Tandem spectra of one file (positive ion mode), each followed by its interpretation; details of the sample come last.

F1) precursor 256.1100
220.214|820 / 170.209|298 / 102.091|312 "C5H12NO+" / 95.086|575 "C7H11+" / 94.074|290 / 88.076|568 "C4H10NO+" / 83.086|409 "C6H11+" / 81.070|509 "C6H9+" / 71.086|241 "C5H11+" / 70.100|982 / 69.070|811 "C5H9+" / 67.055|614 "C5H7+" / 57.071|1000 "C4H9+" / 55.055|761 "C4H7+"
Which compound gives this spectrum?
Ion C13H19ClNO2+, likely [M+H]+ of C13H18ClNO2; structure open. A better scan would help confirm this. Observed at 7.9 min.

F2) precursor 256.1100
253.040|347 / 220.214|730 / 109.102|354 "C8H13+" / 107.085|419 "C8H11+" / 95.086|422 "C7H11+" / 93.070|426 "C7H9+" / 88.076|458 "C4H10NO+" / 83.086|483 "C6H11+" / 81.070|642 "C6H9+" / 70.098|985 / 70.074|451 / 69.070|582 "C5H9+" / 57.071|1000 "C4H9+" / 55.055|697 "C4H7+"
Best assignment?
Ion C13H19ClNO2+, likely [M+H]+ of C13H18ClNO2; structure open. A better scan would help confirm this. Observed at 8.0 min.

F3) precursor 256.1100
238.223|415 / 220.214|792 / 122.105|457 / 95.086|619 "C7H11+" / 94.074|376 / 93.070|444 "C7H9+" / 88.076|443 "C4H10NO+" / 84.089|328 / 83.086|455 "C6H11+" / 81.070|514 "C6H9+" / 70.099|1000 / 69.071|786 "C5H9+" / 57.071|927 "C4H9+" / 55.055|808 "C4H7+"
What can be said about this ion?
Ion C13H19ClNO2+, likely [M+H]+ of C13H18ClNO2; structure open. A better scan would help confirm this. Observed at 8.0 min.

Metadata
Source given for the study: chemicals
MS platform: Q Exactive Plus
Preparation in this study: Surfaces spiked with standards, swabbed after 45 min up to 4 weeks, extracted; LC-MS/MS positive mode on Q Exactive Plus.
Sample: dose: 100 uM; time: 10080 min; material: carnitine; setting: Floor surface
Title: Swabbing Project Massive Documents data
Repository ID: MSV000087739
